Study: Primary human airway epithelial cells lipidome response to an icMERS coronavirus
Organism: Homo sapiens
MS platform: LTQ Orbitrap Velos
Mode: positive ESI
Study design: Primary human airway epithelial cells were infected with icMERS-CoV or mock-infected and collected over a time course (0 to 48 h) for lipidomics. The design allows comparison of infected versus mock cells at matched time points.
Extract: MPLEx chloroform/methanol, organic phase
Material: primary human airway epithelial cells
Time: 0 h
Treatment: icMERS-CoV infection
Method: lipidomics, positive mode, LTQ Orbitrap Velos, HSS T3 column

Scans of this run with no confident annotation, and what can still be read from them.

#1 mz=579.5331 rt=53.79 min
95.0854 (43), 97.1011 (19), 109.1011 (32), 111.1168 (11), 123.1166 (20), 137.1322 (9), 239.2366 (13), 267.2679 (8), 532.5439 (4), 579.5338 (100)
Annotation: Tentative composition C37H71O4+.
Assigned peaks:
- m/z 579.5338 C37H71O4+ precursor
- m/z 267.2679 C18H35O+
- m/z 239.2366 C16H31O+
- m/z 137.1322 C10H17+
- m/z 123.1166 C9H15+
- m/z 111.1168 C8H15+
- m/z 109.1011 C8H13+
- m/z 97.1011 C7H13+
- m/z 95.0854 C7H11+

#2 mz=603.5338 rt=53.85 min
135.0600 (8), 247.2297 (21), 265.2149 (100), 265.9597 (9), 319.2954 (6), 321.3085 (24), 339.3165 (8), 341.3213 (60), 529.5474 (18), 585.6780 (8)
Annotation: Tentative composition C39H71O4+. (p = 0.59).
Assigned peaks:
- m/z 341.3213 C25H41+
- m/z 265.2149 C17H29O2+

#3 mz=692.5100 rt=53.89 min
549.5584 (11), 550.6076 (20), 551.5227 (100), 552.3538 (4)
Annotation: Likely inorganic or metal-containing ion. (p = 0.65)

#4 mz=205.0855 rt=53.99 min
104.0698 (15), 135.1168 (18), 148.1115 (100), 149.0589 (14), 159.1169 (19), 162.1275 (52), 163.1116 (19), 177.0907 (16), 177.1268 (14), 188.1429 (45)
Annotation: Tentative composition C12H13O3+. The call may need more than this one scan.

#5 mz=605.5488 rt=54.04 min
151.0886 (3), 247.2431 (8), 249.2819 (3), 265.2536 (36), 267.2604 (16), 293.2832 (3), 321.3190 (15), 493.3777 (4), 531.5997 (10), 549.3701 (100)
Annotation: Tentative composition C39H73O4+.

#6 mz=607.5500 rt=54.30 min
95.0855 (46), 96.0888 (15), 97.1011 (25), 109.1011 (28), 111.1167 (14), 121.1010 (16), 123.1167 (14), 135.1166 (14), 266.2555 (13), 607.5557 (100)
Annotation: By mass alone: 135.1166 C10H15+, 123.1167 C9H15+, 121.1010 C9H13+, 111.1167 C8H15+, 109.1011 C8H13+, 97.1011 C7H13+, 95.0855 C7H11+.

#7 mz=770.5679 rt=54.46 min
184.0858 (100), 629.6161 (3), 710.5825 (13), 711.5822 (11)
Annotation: Tentative composition C43H81NO8P+.

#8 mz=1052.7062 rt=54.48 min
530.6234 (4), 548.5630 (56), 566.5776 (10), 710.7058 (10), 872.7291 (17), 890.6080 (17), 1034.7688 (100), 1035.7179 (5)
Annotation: Tentative composition C54H102NO18+. A better scan would help confirm this. Some main peaks are unassigned, so the spectrum may be mixed.

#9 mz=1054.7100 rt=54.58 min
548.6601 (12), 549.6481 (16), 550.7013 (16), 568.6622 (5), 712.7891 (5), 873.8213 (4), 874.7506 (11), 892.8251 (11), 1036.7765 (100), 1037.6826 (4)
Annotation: Tentative composition C54H102NO18+. The selected precursor is its M+2 isotope peak.

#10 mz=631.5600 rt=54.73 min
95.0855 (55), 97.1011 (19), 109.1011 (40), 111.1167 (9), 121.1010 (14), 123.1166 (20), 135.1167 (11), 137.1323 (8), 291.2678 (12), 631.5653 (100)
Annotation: By mass alone: 137.1323 C10H17+, 135.1167 C10H15+, 123.1166 C9H15+, 121.1010 C9H13+, 111.1167 C8H15+, 109.1011 C8H13+, 97.1011 C7H13+, 95.0855 C7H11+. Formula candidates: C36H75N2O6+ 0.37.

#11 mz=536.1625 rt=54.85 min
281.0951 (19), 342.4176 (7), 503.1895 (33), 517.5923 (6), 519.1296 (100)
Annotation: Likely siloxane background ion. A better scan would help confirm this. (p = 0.93)

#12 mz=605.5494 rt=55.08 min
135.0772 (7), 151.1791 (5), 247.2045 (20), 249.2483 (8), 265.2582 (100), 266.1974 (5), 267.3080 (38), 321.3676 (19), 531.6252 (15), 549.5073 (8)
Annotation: Tentative composition C39H73O4+.

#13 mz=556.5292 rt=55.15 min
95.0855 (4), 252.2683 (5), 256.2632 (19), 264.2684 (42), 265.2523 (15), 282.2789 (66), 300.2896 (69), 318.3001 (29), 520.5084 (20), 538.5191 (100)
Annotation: A weak lead: Cer 34:0;O3, C34H69NO4, [M+H]+. (p = 0.69).
Assigned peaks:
- m/z 538.5191 C34H68NO3+ loss of H2O
- m/z 520.5084 C34H66NO2+ loss of 2 H2O
- m/z 318.3001 C18H40NO3+
- m/z 300.2896 C18H38NO2+
- m/z 282.2789 C18H36NO+
- m/z 265.2523 C18H33O+
- m/z 264.2684 C18H34N+
- m/z 256.2632 C16H34NO+
- m/z 252.2683 C17H34N+
- m/z 95.0855 C7H11+

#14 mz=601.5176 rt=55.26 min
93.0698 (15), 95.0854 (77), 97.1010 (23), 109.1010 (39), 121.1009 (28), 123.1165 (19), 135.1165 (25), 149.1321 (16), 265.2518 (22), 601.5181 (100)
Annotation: Ion C39H69O4+, likely [M+H-H2O]+ of C39H70O5; structure open. (p = 0.84).
Assigned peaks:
- m/z 601.5181 C39H69O4+ precursor
- m/z 265.2518 C18H33O+
- m/z 149.1321 C11H17+
- m/z 135.1165 C10H15+
- m/z 123.1165 C9H15+
- m/z 121.1009 C9H13+
- m/z 109.1010 C8H13+
- m/z 97.1010 C7H13+
- m/z 95.0854 C7H11+
- m/z 93.0698 C7H9+

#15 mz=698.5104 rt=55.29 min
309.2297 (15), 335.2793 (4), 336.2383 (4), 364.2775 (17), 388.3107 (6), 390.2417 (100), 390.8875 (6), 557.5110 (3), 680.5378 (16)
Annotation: Tentative composition C39H73NO7P+. (p = 0.57).
Assigned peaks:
- m/z 390.2417 C19H37NO5P+
- m/z 309.2297 C18H31NO3+•

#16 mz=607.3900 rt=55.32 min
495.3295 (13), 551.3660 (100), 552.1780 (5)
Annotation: Ion C38H56O4P+, likely [M+H]+ of C38H55O4P; structure open. A better scan would help confirm this. (p = 0.75).
Candidates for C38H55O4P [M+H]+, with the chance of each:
- CC(C)(C)c1ccc(OP(=O)(Oc2ccc(C(C)(C)C)cc2C(C)(C)C)Oc2ccc(C(C)(C)C)cc2C(C)(C)C)cc1 (in silico) (0.11)
- (2-tert-butylphenyl) bis(2,4-ditert-butylphenyl) phosphate, CC(C)(C)c1ccc(OP(=O)(Oc2ccccc2C(C)(C)C)Oc2ccc(C(C)(C)C)cc2C(C)(C)C)c(C(C)(C)C)c1 (0.05)
- something else (0.84)
Assigned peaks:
- m/z 551.3660 C35H52O3P+ loss of C3H4O

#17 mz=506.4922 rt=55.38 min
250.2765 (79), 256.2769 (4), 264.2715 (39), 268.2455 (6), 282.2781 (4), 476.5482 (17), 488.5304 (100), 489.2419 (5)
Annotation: Composition C33H64NO2+; not identified further. A better scan would help confirm this. Some main peaks are unassigned, so the spectrum may be mixed.

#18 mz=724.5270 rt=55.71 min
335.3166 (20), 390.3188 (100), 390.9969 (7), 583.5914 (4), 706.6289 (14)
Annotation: Composition C41H75NO7P+; not identified further. A better scan would help confirm this.

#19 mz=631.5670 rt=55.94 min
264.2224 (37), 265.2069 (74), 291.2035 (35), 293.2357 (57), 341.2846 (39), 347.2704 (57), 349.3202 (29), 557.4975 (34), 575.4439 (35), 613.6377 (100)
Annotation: Composition C41H75O4+; not identified further. A better scan would help confirm this.

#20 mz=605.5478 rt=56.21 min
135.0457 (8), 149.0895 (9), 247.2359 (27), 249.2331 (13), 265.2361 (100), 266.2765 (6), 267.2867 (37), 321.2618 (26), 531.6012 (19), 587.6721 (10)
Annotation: Composition C39H73O4+; not identified further. A better scan would help confirm this.

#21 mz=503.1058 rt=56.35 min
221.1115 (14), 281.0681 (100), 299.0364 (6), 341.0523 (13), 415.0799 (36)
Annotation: Likely siloxane background ion. A better scan would help confirm this. (p = 0.93)

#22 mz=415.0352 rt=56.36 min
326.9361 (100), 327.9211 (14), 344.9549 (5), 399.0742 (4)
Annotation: Likely inorganic or metal-containing ion. (p = 0.80)

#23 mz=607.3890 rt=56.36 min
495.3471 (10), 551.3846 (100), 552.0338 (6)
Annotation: Tentative composition C38H56O4P+. A better scan would help confirm this. Some main peaks are unassigned, so the spectrum may be mixed.

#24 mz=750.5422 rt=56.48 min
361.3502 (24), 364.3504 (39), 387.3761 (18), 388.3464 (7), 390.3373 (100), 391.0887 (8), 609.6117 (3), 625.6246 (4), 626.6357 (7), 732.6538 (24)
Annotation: Composition C43H77NO7P+; not identified further. Class: Glycerophospholipids. A better scan would help confirm this. (p = 0.98).
Assigned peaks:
- m/z 390.3373 C25H44NO2+

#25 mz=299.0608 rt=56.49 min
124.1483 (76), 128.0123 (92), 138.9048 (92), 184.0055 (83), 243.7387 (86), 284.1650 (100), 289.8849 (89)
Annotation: Tentative composition C12H16N2O3PS+.

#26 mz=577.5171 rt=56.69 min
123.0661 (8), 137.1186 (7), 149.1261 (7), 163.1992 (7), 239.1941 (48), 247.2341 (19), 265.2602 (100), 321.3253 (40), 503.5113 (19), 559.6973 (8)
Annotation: Composition C37H69O4+; not identified further. A better scan would help confirm this.

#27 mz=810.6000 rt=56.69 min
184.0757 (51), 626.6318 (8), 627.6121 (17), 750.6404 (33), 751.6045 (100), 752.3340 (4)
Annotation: Composition C46H85NO8P+; not identified further.

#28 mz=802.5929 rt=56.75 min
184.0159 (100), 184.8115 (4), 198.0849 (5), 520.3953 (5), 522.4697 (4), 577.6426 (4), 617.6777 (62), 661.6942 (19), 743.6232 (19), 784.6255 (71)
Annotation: Tentative composition C44H85NO9P+. A better scan would help confirm this. Some main peaks are unassigned, so the spectrum may be mixed.

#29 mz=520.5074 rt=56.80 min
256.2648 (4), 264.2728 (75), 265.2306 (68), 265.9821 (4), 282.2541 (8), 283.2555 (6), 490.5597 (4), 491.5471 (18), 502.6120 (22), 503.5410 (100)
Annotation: Tentative composition C34H66NO2+. Some main peaks are unassigned, so the spectrum may be mixed.

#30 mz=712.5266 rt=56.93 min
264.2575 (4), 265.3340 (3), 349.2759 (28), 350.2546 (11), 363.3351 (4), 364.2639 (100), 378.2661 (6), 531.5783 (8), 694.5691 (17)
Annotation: Tentative composition C40H75NO7P+.
Assigned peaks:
- m/z 364.2639 C25H34NO+
- m/z 349.2759 C25H35N+•

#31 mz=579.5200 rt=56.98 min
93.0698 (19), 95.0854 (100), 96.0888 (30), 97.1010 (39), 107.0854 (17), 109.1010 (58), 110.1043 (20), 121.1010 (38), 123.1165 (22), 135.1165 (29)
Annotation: By mass alone: 135.1165 C10H15+, 123.1165 C9H15+, 121.1010 C9H13+, 109.1010 C8H13+, 107.0854 C8H11+, 97.1010 C7H13+, 95.0854 C7H11+, 93.0698 C7H9+.

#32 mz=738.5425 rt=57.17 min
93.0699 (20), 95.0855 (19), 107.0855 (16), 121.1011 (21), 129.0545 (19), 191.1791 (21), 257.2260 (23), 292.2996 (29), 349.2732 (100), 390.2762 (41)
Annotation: Ion C42H77NO7P+, likely [M+H]+ of C42H76NO7P; structure open. Class: Glycerophospholipids. (p = 0.98).
Assigned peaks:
- m/z 390.2762 C20H41NO4P+
- m/z 349.2732 C22H37O3+
- m/z 292.2996 C20H38N+
- m/z 257.2260 C19H29+
- m/z 191.1791 C14H23+
- m/z 129.0545 C6H9O3+
- m/z 121.1011 C9H13+
- m/z 107.0855 C8H11+
- m/z 95.0855 C7H11+
- m/z 93.0699 C7H9+

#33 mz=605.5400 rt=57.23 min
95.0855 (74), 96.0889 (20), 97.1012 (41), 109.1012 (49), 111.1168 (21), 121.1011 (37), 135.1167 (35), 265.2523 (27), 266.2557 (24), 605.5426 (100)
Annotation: By mass alone: 135.1167 C10H15+, 121.1011 C9H13+, 111.1168 C8H15+, 109.1012 C8H13+, 97.1012 C7H13+, 95.0855 C7H11+. Formula candidates: C41H69N2O+ 0.09.

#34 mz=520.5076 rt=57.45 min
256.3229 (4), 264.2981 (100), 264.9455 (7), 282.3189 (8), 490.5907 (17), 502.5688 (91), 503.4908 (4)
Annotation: Composition C34H66NO2+; not identified further. A better scan would help confirm this. Some main peaks are unassigned, so the spectrum may be mixed.
